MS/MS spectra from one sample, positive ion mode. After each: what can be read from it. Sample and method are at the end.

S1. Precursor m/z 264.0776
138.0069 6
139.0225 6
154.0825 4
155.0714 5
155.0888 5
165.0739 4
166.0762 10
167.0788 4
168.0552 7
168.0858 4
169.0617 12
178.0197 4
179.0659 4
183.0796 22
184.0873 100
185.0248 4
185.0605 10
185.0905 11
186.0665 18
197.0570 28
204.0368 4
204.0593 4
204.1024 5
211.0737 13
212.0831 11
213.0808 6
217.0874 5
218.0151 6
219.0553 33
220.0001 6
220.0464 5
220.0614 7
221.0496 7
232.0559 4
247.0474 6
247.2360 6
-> Ion C14H15ClNO2+, likely [M+H]+ of C14H14ClNO2; structure open. RT 65 s.

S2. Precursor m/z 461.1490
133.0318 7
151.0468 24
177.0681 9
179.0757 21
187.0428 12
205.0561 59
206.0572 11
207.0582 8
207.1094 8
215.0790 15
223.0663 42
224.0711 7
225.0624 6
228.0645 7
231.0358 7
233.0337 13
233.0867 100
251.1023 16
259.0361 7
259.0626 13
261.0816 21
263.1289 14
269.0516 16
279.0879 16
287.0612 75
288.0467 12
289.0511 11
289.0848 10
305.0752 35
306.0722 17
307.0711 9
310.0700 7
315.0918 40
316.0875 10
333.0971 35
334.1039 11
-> Precursor loses C6H10O4 to 315.0918. Tentative formulas, best first: C17H25N4O11+ (score 0.10, explains 94%). RT 99 s.

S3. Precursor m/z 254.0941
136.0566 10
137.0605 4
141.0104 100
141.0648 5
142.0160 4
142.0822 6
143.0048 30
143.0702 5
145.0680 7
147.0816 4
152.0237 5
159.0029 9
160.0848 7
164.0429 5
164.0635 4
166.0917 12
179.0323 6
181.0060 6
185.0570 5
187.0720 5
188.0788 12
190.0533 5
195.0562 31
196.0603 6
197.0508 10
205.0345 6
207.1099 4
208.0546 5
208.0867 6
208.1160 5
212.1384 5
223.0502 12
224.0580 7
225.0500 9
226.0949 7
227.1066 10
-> Best ion formula, uncertain: C13H17ClNO2+. (p = 0.86). RT 149 s.
Annotated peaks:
- 141.0104: C7H6ClO+
- 195.0562: C11H12ClO+ (C2H5NO lost)
- 208.0867: C12H15ClN+ (CH2O2 lost)
- 223.0502: C12H12ClO2+ (CH5N lost)

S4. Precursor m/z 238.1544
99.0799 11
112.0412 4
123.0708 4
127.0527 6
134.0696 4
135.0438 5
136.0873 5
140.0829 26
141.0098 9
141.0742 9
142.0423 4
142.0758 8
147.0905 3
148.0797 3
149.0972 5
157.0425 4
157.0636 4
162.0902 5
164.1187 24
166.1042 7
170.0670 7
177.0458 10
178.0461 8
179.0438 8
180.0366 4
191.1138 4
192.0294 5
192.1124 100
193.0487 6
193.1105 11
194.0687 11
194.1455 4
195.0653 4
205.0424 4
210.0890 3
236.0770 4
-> Best ion formula, uncertain: C12H20N3O2+. (p = 0.55). RT 154 s.
Annotated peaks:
- 99.0799: C6H11O+
- 135.0438: C8H7O2+
- 162.0902: C10H12NO+ (C2H8N2O lost)
- 164.1187: C11H16O+•
- 192.1124: C10H14N3O+ (C2H6O lost)

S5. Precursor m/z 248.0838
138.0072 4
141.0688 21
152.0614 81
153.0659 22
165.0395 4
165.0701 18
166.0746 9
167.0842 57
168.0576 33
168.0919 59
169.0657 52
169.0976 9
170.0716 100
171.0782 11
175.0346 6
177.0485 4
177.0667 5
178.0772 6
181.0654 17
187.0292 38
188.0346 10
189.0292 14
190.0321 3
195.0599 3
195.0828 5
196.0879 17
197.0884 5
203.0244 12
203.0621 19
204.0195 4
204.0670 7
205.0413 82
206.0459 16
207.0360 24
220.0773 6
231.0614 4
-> Precursor loses CH3NO to 203.0621. By mass alone: 165.0701 C13H9+, 141.0688 C11H9+. Tentative formulas, best first: C14H15ClNO+ (score 0.30, explains 72%); C12H14N3OS+ (score 0.20, explains 52%). RT 154 s.

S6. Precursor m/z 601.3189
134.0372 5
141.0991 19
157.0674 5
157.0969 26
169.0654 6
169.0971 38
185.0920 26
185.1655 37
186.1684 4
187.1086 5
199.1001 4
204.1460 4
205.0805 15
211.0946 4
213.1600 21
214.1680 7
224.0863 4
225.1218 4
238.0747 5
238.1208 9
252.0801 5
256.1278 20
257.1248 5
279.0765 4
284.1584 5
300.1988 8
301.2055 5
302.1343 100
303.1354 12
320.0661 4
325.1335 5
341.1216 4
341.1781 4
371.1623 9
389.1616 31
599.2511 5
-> Ion C26H45N6O10+, likely [M+H]+ of C26H44N6O10; structure open. Class: Polypeptides. (p = 0.86). RT 154 s.
Annotated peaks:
- 157.0969: C7H13N2O2+
- 169.0971: C8H13N2O2+
- 185.0920: C8H13N2O3+
- 205.0805: C7H13N2O5+
- 211.0946: C11H15O4+
- 213.1600: C11H21N2O2+
- 224.0863: C6H14N3O6+
- 225.1218: C11H17N2O3+
- 238.1208: C16H16NO+
- 256.1278: C11H18N3O4+
- 284.1584: C13H22N3O4+
- 302.1343: C12H20N3O6+
- 320.0661: C17H10N3O4+
- 389.1616: C10H25N6O10+

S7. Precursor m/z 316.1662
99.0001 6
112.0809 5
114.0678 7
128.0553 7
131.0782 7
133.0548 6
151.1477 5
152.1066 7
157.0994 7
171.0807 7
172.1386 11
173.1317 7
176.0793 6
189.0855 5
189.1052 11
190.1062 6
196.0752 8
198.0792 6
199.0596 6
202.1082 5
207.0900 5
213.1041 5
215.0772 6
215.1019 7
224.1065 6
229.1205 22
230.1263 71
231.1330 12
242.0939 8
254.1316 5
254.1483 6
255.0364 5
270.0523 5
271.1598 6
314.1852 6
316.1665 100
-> By mass alone: 173.1317 C13H17+, 152.1066 C9H14NO+, 151.1477 C11H19+. RT 155 s.

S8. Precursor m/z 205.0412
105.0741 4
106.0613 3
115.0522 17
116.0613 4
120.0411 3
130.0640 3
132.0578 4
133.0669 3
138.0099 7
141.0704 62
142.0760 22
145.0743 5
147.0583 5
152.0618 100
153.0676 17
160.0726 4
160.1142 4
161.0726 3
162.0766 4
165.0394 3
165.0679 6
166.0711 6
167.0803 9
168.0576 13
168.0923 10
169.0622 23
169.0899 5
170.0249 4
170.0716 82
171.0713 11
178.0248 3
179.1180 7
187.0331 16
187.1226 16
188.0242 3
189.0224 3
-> Ion C12H10ClO+, likely [M+H]+ of C12H9ClO; structure open. RT 156 s.

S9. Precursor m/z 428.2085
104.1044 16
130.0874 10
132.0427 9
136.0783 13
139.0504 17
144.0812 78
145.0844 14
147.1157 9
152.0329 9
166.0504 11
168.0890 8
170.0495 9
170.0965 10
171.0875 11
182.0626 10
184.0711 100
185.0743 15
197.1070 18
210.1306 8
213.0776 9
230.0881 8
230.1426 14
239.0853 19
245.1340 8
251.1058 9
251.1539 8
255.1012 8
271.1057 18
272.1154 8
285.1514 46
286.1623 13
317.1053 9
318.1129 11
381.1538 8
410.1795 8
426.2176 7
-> Precursor loses C12H20O10 to 104.1044. By mass alone: 170.0965 C12H12N+, 147.1157 C11H15+. RT 174 s.

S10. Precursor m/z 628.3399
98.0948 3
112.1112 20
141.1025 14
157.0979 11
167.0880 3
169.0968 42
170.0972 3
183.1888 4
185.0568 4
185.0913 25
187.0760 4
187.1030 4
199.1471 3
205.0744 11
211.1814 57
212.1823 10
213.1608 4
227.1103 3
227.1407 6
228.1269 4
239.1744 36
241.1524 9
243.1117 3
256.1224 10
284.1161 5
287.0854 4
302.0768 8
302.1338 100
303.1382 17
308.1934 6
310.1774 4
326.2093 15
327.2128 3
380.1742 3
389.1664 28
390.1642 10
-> By mass alone: 141.1025 C7H13N2O+, 112.1112 C7H14N+. RT 184 s.

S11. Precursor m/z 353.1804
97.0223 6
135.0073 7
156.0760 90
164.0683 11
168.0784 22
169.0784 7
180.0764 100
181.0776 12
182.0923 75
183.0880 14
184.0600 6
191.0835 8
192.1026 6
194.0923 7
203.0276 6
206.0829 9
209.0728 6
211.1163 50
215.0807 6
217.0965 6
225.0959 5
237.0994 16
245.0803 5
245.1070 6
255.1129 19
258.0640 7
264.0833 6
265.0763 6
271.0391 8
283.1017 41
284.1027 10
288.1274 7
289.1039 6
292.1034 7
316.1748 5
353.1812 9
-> Tentative formulas, best first: C16H25N4O5+ (score 0.11, explains 81%). RT 194 s.

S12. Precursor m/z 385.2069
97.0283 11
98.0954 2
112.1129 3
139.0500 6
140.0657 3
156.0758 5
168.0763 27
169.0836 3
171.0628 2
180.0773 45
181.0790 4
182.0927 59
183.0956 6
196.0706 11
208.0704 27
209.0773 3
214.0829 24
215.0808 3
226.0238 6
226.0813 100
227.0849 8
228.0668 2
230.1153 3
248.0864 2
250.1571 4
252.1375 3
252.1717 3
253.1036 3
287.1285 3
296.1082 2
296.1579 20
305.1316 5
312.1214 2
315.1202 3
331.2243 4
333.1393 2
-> By mass alone: 156.0758 C6H10N3O2+, 97.0283 C5H5O2+. RT 195 s.

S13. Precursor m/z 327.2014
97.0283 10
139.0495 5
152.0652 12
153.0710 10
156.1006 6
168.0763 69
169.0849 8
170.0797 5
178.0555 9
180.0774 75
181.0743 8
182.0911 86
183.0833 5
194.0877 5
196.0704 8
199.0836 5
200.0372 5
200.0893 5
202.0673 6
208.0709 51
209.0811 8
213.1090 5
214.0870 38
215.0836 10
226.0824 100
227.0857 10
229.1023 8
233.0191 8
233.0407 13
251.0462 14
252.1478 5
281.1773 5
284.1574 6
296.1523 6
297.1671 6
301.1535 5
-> Best ion formula, uncertain: C15H27N4O4+. (p = 0.54). RT 196 s.
Annotated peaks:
- 97.0283: C5H5O2+
- 139.0495: C6H7N2O2+
- 152.0652: C3H10N3O4+
- 156.1006: C8H14NO2+
- 168.0763: C7H10N3O2+
- 169.0849: C9H13O3+
- 180.0774: C10H12O3+•
- 181.0743: C12H9N2+
- 182.0911: C8H12N3O2+
- 196.0704: C8H10N3O3+
- 208.0709: C11H12O4+•
- 209.0811: C11H13O4+
- 226.0824: C9H12N3O4+

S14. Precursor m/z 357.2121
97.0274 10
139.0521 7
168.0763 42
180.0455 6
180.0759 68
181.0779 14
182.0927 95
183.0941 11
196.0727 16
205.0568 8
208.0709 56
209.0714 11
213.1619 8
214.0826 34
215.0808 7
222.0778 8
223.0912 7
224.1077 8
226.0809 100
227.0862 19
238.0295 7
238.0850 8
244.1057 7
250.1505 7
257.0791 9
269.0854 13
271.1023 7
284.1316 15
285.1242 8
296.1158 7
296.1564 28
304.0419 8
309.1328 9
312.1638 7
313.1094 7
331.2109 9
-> Best ion formula, uncertain: C16H29N4O5+. (p = 0.66). RT 196 s.
Annotated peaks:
- 97.0274: C5H5O2+
- 168.0763: C7H10N3O2+
- 180.0759: C8H10N3O2+
- 182.0927: C10H14O3+•
- 205.0568: C5H9N4O5+
- 208.0709: C11H12O4+•
- 214.0826: C10H14O5+•
- 226.0809: C9H12N3O4+
- 244.1057: C13H14N3O2+
- 271.1023: C10H15N4O5+ (C6H14 lost)

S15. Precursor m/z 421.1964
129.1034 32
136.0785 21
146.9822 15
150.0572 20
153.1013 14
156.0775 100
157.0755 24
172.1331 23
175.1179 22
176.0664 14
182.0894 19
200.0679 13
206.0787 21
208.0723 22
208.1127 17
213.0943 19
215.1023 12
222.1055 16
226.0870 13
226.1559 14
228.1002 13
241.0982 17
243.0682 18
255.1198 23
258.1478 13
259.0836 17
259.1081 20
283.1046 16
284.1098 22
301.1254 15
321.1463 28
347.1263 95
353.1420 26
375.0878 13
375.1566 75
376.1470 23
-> By mass alone: 172.1331 C9H18NO2+, 157.0755 C10H9N2+. RT 204 s.

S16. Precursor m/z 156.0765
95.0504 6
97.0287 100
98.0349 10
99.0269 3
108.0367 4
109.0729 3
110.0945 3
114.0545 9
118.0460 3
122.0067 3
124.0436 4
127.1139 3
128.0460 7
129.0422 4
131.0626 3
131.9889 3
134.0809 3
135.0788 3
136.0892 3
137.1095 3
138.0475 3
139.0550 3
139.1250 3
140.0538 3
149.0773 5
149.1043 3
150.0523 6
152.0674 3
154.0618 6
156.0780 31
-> Ion C6H10N3O2+, likely [M+H]+ of C6H9N3O2; structure open. (p = 0.85). RT 205 s.
Annotated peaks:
- 97.0287: C5H5O2+ (CH5N3 lost)
- 114.0545: C5H8NO2+ (CH2N2 lost)

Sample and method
Source given for the study: animalia
MS platform: maXis
Preparation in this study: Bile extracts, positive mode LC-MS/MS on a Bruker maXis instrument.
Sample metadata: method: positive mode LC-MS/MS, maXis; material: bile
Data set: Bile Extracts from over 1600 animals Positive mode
